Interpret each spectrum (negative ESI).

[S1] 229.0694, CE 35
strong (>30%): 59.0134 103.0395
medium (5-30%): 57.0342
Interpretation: Small ions: 103.0395 C4H7O3-, 59.0134 C2H3O2-, 57.0342 C3H5O-. Observed at 5.8 min.

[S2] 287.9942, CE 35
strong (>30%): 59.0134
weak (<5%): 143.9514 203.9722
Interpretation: Small ions: 59.0134 C2H3O2-. Candidate ion formulas, none certain: C8H8N3O5P2- 0.46. Observed at 5.8 min.

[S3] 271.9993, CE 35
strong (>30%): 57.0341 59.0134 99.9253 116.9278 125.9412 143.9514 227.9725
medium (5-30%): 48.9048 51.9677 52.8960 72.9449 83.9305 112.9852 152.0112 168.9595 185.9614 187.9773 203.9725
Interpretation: Likely inorganic or metal-containing ion. Observed at 5.8 min.

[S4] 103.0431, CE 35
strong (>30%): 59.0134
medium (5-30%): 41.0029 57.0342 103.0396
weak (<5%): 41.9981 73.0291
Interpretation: No confident match or formula. The spectrum may be mixed. Observed at 5.8 min.

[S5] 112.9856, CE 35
strong (>30%): 68.9953 [CF3- (CO2 lost)]
weak (<5%): 40.0188
Interpretation: [M-H]- of C2HF3O2; a weak lead is Trifluoroacetic acid, O=C(O)C(F)(F)F or something close to it. Class: Carboxylic acids and derivatives. Observed at 5.8 min.
Structure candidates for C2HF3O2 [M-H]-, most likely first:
- Trifluoroacetic acid, O=C(O)C(F)(F)F, p=49%
- other, p=51%

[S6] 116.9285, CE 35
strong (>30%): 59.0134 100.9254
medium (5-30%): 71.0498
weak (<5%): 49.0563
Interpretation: No confident match or formula. Observed at 5.8 min.

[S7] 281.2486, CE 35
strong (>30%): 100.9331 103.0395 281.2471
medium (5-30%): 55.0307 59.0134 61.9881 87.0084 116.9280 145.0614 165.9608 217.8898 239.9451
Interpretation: Ion formula probably C18H33O2-. This scan alone may not settle the call. Much of the strong signal is not assigned to this ion. Observed at 5.8 min.

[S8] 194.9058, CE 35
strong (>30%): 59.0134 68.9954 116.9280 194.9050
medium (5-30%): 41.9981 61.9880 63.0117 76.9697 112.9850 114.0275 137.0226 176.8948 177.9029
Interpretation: Precursor loses H2O to 176.8948. Observed at 5.8 min.

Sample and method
Sample origin: Homo sapiens
Mass spectrometer: Thermo Orbitrap Fusion Lumos Tribrid
Preparation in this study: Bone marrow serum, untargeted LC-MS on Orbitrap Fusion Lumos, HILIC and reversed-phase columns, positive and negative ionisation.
Method: HILIC negative
Time: day 28 after CAR T infusion
Material: bone marrow serum
Clinical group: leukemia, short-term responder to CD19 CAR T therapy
Treatment: CD19 CAR T cell therapy
Title: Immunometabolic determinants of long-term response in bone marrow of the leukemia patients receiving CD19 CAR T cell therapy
